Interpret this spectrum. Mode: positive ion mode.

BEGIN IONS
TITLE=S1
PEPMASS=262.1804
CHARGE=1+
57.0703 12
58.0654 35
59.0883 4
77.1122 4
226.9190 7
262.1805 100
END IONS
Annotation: Likely formula C16H23NO2 ([M+H]+, ion C16H24NO2+). Eluted at 8.8 min.
Peak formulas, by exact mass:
262.1805 = precursor
58.0654 = C3H8N+
57.0703 = C4H9+

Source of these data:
Organism: Mus musculus
Acquired on: Q Exactive
Material: feces
Strain: C57BL/6J
Method: Q Exactive
Study: Hyperglycemic Gut Antibiotic Resilience
Keywords: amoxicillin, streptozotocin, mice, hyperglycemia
